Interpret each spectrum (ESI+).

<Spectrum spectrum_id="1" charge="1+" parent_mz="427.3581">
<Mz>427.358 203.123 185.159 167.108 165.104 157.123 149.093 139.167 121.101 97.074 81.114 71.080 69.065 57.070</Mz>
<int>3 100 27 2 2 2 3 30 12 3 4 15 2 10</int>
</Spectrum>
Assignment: Unassigned. RT = 21.2 min

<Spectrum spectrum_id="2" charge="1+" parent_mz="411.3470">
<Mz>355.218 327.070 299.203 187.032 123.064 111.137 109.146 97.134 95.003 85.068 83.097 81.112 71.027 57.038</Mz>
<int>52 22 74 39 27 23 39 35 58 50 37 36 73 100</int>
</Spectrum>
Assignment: Composition C25H47O4+; not identified further. A better scan would help confirm this. Much of the strong signal is not assigned to this ion. RT = 21.3 min

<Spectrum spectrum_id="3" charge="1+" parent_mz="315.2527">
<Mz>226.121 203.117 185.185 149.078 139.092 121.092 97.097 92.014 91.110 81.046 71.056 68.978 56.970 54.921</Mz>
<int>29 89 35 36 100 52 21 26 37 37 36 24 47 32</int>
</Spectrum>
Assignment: Tentative composition C18H35O4+. A better scan would help confirm this. Much of the strong signal is not assigned to this ion. RT = 21.2 min

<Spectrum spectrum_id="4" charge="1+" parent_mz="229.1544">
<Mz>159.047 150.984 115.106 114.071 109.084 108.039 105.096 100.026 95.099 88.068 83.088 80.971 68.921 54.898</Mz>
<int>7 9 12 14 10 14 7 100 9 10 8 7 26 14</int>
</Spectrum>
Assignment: Tentative composition C11H21N2O3+. A better scan would help confirm this. RT = 21.3 min

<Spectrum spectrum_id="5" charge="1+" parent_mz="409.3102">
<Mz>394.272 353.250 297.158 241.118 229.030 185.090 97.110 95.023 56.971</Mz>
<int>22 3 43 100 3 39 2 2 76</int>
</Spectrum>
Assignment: Composition C28H41O2+; not identified further. A better scan would help confirm this. Much of the strong signal is not assigned to this ion. RT = 21.3 min

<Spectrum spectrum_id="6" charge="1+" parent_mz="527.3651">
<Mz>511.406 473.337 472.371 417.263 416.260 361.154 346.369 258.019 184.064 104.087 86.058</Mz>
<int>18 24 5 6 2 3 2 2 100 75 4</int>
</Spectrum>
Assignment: Tentative composition C33H52O3P+. A better scan would help confirm this. RT = 21.3 min

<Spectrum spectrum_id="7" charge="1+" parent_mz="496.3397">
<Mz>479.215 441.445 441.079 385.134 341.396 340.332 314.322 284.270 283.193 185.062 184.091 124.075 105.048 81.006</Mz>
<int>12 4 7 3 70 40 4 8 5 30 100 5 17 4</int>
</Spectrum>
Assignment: Composition C24H51NO7P+; not identified further. A better scan would help confirm this. Much of the strong signal is not assigned to this ion. RT = 21.3 min

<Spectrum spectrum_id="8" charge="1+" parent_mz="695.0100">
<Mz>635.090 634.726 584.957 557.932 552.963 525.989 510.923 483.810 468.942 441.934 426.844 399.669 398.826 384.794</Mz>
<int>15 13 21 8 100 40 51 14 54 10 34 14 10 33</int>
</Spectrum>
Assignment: Likely inorganic or metal-containing ion. (p = 0.65). RT = 21.3 min

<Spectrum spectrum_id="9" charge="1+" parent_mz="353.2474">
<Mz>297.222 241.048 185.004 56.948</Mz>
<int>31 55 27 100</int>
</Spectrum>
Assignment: Composition C24H33O2+; not identified further. A better scan would help confirm this. Much of the strong signal is not assigned to this ion. RT = 21.3 min

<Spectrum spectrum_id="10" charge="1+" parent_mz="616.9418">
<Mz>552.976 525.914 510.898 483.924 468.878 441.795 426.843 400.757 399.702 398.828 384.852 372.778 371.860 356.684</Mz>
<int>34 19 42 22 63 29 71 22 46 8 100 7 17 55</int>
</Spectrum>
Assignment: Likely inorganic or metal-containing ion. (p = 0.65). RT = 21.3 min

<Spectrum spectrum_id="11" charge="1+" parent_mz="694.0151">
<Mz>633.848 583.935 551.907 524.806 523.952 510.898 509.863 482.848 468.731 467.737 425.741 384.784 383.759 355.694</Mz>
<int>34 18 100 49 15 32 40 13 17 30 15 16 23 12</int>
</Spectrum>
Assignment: Likely inorganic or metal-containing ion. (p = 0.65). RT = 21.3 min

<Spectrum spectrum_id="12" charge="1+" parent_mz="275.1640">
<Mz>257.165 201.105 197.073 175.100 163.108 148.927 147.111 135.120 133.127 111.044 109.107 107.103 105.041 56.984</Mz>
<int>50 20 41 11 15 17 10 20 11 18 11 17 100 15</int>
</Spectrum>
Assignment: No confident match or formula. RT = 21.3 min

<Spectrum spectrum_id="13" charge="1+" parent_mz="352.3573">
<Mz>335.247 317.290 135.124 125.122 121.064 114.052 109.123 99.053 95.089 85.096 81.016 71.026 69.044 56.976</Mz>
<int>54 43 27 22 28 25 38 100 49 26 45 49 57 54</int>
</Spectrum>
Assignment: Unassigned. RT = 21.3 min

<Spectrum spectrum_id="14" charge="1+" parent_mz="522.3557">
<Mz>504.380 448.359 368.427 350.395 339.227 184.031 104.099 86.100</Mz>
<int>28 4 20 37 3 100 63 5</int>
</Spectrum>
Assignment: Composition C26H53NO7P+; not identified further. A better scan would help confirm this. RT = 21.3 min

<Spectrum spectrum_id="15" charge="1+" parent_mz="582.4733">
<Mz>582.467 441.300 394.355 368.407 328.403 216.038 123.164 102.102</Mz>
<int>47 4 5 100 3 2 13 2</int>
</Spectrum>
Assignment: Composition C34H64NO6+; not identified further. A better scan would help confirm this. RT = 21.3 min

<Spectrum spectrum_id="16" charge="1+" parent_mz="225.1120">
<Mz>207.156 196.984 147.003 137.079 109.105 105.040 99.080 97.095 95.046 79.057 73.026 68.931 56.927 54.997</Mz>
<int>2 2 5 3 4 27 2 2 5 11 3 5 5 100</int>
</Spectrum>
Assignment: Composition C12H17O4+; not identified further. A better scan would help confirm this. RT = 21.3 min

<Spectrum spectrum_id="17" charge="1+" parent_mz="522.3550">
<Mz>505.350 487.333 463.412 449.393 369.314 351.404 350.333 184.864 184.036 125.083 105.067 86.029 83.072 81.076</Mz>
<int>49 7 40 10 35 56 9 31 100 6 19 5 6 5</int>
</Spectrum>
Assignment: Composition C26H53NO7P+; not identified further. A better scan would help confirm this. (p = 0.97). RT = 21.3 min

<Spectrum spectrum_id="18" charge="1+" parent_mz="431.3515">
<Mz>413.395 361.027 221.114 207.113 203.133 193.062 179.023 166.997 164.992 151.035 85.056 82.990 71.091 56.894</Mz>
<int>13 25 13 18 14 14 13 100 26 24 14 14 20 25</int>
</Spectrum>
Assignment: Composition C28H47O3+; not identified further. A better scan would help confirm this. Much of the strong signal is not assigned to this ion. RT = 21.3 min

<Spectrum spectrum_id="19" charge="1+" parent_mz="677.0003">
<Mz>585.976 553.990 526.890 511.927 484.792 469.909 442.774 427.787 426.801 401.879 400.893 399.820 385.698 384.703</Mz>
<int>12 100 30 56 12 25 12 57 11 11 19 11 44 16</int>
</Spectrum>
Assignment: Likely inorganic or metal-containing ion. (p = 0.65). RT = 21.3 min

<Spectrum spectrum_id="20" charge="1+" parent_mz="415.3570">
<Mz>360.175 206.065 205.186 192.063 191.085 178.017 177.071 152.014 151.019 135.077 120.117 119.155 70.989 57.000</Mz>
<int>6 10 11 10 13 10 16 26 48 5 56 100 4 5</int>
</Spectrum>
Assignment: Composition C28H47O2+; not identified further. A better scan would help confirm this. Much of the strong signal is not assigned to this ion. RT = 21.3 min

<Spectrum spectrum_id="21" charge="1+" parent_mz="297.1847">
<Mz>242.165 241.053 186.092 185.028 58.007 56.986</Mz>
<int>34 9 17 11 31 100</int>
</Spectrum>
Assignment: Composition C20H25O2+; not identified further. A better scan would help confirm this. Much of the strong signal is not assigned to this ion. RT = 21.3 min

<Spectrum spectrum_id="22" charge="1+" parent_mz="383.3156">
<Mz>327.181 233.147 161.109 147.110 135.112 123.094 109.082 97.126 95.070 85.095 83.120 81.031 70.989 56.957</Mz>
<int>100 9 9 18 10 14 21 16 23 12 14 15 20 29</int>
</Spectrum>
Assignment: Unknown. RT = 21.3 min

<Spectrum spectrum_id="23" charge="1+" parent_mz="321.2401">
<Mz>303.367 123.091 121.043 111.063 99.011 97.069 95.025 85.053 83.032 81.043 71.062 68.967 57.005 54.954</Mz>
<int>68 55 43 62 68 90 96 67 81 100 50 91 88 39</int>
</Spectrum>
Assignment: No confident match or formula. RT = 21.3 min

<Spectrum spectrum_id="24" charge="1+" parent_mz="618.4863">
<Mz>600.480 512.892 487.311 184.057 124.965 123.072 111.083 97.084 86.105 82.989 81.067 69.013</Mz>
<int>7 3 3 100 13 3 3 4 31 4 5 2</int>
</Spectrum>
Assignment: Tentative composition C34H69NO6P+. A better scan would help confirm this. RT = 21.3 min

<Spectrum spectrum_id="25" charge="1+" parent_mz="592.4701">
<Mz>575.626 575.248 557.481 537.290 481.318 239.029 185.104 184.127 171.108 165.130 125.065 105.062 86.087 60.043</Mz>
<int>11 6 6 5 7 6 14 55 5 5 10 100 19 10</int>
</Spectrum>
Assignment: Composition C32H67NO6P+; not identified further. A better scan would help confirm this. Much of the strong signal is not assigned to this ion. RT = 21.3 min

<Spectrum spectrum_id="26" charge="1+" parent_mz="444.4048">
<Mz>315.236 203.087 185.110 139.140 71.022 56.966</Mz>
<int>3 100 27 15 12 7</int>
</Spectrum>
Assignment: Tentative composition C26H54NO4+. A better scan would help confirm this. RT = 21.3 min

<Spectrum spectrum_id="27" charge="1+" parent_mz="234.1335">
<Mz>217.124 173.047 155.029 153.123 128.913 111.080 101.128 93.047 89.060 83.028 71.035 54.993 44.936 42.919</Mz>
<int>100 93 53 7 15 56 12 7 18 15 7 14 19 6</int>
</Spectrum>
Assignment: Tentative composition C10H20NO5+. Much of the strong signal is not assigned to this ion. RT = 21.3 min

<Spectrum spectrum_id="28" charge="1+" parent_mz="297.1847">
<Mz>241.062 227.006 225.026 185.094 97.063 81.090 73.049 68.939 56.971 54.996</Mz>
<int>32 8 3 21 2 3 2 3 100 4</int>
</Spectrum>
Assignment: Composition C20H25O2+; not identified further. A better scan would help confirm this. Much of the strong signal is not assigned to this ion. RT = 21.3 min

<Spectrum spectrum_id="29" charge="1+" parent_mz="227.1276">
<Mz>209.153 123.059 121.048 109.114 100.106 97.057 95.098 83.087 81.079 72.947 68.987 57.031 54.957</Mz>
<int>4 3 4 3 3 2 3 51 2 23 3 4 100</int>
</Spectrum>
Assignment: Composition C12H19O4+; not identified further. A better scan would help confirm this. Much of the strong signal is not assigned to this ion. RT = 21.3 min

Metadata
Species: Homo sapiens
Acquired on: Orbitrap Eclipse
Study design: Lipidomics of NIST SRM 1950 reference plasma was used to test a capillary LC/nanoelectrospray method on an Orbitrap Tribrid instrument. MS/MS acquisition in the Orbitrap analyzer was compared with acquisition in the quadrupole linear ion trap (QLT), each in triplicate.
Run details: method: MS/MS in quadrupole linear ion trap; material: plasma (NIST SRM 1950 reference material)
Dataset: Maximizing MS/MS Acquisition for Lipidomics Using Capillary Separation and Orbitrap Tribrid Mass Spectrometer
